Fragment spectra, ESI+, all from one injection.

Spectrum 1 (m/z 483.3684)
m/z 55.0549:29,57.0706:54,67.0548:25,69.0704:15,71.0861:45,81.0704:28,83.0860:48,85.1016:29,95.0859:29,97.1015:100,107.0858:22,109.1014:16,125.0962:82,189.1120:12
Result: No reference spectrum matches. Formula: undetermined. Small ions: 125.0962 C8H13O+, 109.1014 C8H13+, 107.0858 C8H11+, 97.1015 C7H13+, 95.0859 C7H11+, 85.1016 C6H13+, 83.0860 C6H11+, 81.0704 C6H9+, 71.0861 C5H11+, 69.0704 C5H9+, 67.0548 C5H7+. tR 7.9 min.

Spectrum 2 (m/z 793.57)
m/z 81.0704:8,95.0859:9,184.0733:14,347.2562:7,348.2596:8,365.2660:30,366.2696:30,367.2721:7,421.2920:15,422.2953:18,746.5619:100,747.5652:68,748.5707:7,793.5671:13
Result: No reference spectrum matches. Formula: undetermined. Small ions: 95.0859 C7H11+, 81.0704 C6H9+. tR 7.9 min.

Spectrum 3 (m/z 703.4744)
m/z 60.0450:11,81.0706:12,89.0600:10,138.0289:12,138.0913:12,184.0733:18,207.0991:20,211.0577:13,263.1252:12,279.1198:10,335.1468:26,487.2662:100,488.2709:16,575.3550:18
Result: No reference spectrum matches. Formula: undetermined. Small ions: 138.0913 C8H12NO+, 89.0600 C4H9O2+, 60.0450 C2H6NO+. tR 7.9 min.

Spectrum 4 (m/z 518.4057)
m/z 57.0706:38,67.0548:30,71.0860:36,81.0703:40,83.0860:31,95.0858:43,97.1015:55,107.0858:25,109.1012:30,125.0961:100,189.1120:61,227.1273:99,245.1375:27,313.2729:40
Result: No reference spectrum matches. Formula: undetermined. Small ions: 125.0961 C8H13O+, 109.1012 C8H13+, 107.0858 C8H11+, 97.1015 C7H13+, 95.0858 C7H11+, 83.0860 C6H11+, 81.0703 C6H9+, 71.0860 C5H11+, 67.0548 C5H7+. tR 7.9 min.

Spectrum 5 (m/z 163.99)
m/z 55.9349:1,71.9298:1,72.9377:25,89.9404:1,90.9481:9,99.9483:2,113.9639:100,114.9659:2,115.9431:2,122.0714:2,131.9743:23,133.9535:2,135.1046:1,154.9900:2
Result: Reads as inorganic or metal-containing ion. tR 7.9 min.

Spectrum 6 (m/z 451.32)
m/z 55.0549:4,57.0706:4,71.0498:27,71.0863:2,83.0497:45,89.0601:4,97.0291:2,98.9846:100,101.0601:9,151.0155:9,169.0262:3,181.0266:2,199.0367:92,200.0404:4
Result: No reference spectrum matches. Formula: undetermined. Small ions: 101.0601 C5H9O2+, 83.0497 C5H7O+, 71.0498 C4H7O+. tR 7.9 min.

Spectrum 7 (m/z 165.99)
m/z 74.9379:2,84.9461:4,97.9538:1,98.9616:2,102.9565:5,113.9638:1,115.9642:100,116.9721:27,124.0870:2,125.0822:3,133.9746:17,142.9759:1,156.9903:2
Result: Reads as inorganic or metal-containing ion. tR 7.9 min.

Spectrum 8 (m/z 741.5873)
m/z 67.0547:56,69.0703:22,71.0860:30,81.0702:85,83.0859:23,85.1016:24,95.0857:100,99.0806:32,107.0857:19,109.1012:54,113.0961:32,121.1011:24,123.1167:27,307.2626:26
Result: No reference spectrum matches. Formula: undetermined. Small ions: 113.0961 C7H13O+, 109.1012 C8H13+, 107.0857 C8H11+, 99.0806 C6H11O+, 95.0857 C7H11+, 85.1016 C6H13+, 83.0859 C6H11+, 81.0702 C6H9+, 71.0860 C5H11+, 69.0703 C5H9+, 67.0547 C5H7+. tR 7.9 min.

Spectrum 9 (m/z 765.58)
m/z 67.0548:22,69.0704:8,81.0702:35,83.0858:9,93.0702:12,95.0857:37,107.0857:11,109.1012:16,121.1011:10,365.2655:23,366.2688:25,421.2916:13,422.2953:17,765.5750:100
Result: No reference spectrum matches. Formula: undetermined. Small ions: 109.1012 C8H13+, 107.0857 C8H11+, 95.0857 C7H11+, 93.0702 C7H9+, 83.0858 C6H11+, 81.0702 C6H9+, 69.0704 C5H9+, 67.0548 C5H7+. tR 7.9 min.

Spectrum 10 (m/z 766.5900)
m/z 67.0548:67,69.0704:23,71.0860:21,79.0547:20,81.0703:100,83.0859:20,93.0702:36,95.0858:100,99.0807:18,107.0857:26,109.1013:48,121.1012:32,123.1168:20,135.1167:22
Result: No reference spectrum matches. Formula: undetermined. Small ions: 109.1013 C8H13+, 107.0857 C8H11+, 99.0807 C6H11O+, 95.0858 C7H11+, 93.0702 C7H9+, 83.0859 C6H11+, 81.0703 C6H9+, 79.0547 C6H7+, 71.0860 C5H11+, 69.0704 C5H9+, 67.0548 C5H7+. tR 8.0 min.

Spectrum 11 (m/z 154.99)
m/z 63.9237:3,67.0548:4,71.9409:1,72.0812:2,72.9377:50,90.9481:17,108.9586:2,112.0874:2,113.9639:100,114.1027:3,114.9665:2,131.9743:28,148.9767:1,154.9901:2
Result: Reads as inorganic or metal-containing ion. tR 8.0 min.

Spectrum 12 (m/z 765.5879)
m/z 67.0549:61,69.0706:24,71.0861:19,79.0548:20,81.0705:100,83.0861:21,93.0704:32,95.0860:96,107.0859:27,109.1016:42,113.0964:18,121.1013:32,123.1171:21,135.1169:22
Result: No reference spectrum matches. Formula: undetermined. Small ions: 113.0964 C7H13O+, 109.1016 C8H13+, 107.0859 C8H11+, 95.0860 C7H11+, 93.0704 C7H9+, 83.0861 C6H11+, 81.0705 C6H9+, 79.0548 C6H7+, 71.0861 C5H11+, 67.0549 C5H7+. tR 8.0 min.

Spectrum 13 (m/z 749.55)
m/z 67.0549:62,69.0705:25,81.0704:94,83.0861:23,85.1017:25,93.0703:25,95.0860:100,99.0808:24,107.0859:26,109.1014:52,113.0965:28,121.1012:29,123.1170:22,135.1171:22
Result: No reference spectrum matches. Formula: undetermined. Small ions: 113.0965 C7H13O+, 109.1014 C8H13+, 107.0859 C8H11+, 99.0808 C6H11O+, 95.0860 C7H11+, 93.0703 C7H9+, 85.1017 C6H13+, 83.0861 C6H11+, 81.0704 C6H9+, 69.0705 C5H9+, 67.0549 C5H7+. tR 8.0 min.

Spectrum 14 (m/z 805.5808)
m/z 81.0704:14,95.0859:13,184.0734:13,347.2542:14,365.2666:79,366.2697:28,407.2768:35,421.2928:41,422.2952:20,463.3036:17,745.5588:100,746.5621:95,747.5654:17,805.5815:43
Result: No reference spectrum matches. Formula: undetermined. Small ions: 95.0859 C7H11+, 81.0704 C6H9+. tR 8.0 min.

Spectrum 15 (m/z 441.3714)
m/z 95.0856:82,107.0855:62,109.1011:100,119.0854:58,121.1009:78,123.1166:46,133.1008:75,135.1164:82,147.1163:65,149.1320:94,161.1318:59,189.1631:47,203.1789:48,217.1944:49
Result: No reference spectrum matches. Formula: undetermined. Small ions: 119.0854 C9H11+, 109.1011 C8H13+, 107.0855 C8H11+, 95.0856 C7H11+. tR 8.0 min.

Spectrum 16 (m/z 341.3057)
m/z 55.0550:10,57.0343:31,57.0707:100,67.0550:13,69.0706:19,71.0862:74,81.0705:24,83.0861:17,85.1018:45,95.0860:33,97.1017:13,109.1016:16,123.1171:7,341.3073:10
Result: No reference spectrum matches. Formula: undetermined. Small ions: 109.1016 C8H13+, 97.1017 C7H13+, 95.0860 C7H11+, 85.1018 C6H13+, 83.0861 C6H11+, 81.0705 C6H9+. tR 8.1 min.

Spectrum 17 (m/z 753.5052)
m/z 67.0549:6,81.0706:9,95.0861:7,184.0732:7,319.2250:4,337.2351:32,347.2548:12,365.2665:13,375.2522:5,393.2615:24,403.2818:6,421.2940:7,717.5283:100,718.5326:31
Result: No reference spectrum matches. Formula: undetermined. Small ions: 95.0861 C7H11+, 67.0549 C5H7+. tR 8.1 min.

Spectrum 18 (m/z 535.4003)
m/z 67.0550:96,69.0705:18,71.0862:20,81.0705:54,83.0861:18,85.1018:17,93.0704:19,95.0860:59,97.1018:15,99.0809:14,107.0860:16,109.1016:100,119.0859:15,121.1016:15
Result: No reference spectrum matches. Formula: undetermined. Small ions: 119.0859 C9H11+, 109.1016 C8H13+, 107.0860 C8H11+, 99.0809 C6H11O+, 97.1018 C7H13+, 95.0860 C7H11+, 93.0704 C7H9+, 85.1018 C6H13+, 83.0861 C6H11+, 81.0705 C6H9+, 69.0705 C5H9+. tR 8.1 min.

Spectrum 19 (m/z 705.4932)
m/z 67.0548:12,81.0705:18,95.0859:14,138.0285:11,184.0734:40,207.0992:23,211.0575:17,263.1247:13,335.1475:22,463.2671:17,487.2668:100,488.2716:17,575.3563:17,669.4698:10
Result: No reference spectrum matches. Formula: undetermined. Small ions: 95.0859 C7H11+, 81.0705 C6H9+, 67.0548 C5H7+. tR 8.1 min.

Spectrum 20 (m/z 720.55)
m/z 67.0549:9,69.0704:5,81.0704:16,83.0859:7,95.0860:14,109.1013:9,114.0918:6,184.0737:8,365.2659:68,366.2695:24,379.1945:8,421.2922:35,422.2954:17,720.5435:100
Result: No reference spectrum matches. Formula: undetermined. Small ions: 114.0918 C6H12NO+, 109.1013 C8H13+, 95.0860 C7H11+, 83.0859 C6H11+, 81.0704 C6H9+, 69.0704 C5H9+, 67.0549 C5H7+. tR 8.1 min.

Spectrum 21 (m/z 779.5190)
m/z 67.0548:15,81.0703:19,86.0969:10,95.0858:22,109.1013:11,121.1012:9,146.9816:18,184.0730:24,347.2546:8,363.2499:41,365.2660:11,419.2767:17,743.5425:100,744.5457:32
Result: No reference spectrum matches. Formula: undetermined. Small ions: 109.1013 C8H13+, 95.0858 C7H11+, 86.0969 C5H12N+, 81.0703 C6H9+, 67.0548 C5H7+. tR 8.2 min.

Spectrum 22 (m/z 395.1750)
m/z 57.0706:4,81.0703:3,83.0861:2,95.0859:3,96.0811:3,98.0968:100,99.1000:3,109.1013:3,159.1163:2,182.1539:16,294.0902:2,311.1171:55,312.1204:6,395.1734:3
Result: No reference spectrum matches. Formula: undetermined. Small ions: 98.0968 C6H12N+. tR 8.2 min.

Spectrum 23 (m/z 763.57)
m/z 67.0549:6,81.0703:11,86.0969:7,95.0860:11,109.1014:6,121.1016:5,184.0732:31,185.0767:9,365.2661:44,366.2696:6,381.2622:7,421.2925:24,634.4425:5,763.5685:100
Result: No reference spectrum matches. Formula: undetermined. Small ions: 109.1014 C8H13+, 95.0860 C7H11+, 86.0969 C5H12N+, 81.0703 C6H9+, 67.0549 C5H7+. tR 8.2 min.

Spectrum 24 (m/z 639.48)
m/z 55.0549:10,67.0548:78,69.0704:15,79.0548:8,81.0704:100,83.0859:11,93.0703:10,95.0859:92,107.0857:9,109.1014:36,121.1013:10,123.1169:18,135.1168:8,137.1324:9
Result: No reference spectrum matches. Formula: undetermined. Small ions: 137.1324 C10H17+, 109.1014 C8H13+, 107.0857 C8H11+, 95.0859 C7H11+, 93.0703 C7H9+, 83.0859 C6H11+, 81.0704 C6H9+, 79.0548 C6H7+, 69.0704 C5H9+, 67.0548 C5H7+, 55.0549 C4H7+. tR 8.2 min.

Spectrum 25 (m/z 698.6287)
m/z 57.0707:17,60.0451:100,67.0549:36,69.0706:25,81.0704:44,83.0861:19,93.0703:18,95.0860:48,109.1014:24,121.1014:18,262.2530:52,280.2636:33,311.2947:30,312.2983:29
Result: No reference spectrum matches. Formula: undetermined. Small ions: 109.1014 C8H13+, 95.0860 C7H11+, 93.0703 C7H9+, 83.0861 C6H11+, 81.0704 C6H9+, 67.0549 C5H7+. tR 8.2 min.

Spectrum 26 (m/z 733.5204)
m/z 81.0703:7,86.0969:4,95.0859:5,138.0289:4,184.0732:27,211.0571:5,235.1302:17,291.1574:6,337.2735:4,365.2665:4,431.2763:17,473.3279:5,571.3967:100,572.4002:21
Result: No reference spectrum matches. Formula: undetermined. Small ions: 95.0859 C7H11+, 81.0703 C6H9+. tR 8.2 min.

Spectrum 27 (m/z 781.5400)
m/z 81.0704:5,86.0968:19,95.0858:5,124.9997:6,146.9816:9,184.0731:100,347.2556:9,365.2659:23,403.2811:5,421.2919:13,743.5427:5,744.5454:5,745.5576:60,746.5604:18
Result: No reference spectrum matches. Formula: undetermined. Small ions: 95.0858 C7H11+, 86.0968 C5H12N+, 81.0704 C6H9+. tR 8.2 min.

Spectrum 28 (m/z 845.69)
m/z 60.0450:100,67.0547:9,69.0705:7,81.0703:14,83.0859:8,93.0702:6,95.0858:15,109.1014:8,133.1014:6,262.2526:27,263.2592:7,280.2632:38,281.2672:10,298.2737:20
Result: Probably HexCer 42:1;O4, C48H93NO10, as [M+H]+. The selected precursor is its M+1 isotope peak. tR 8.2 min.

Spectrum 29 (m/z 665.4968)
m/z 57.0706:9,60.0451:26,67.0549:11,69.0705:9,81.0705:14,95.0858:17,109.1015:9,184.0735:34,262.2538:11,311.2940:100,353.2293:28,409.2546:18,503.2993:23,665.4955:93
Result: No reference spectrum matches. Formula: undetermined. Small ions: 109.1015 C8H13+, 95.0858 C7H11+, 81.0705 C6H9+, 69.0705 C5H9+, 67.0549 C5H7+, 60.0451 C2H6NO+. tR 8.2 min.

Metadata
Source: Euphorbiaceae
MS platform: Q-Exactive Plus
Preparation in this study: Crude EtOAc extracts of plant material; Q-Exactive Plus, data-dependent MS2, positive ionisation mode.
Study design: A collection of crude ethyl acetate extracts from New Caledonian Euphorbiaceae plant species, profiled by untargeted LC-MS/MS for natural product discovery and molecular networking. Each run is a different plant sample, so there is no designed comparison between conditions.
This injection: extract: ethyl acetate; setting: New Caledonia; material: plant crude extract; method: Q-Exactive Plus, ddMS2, positive mode
Study: New Caledonian Euphorbiaceae part1
Accession: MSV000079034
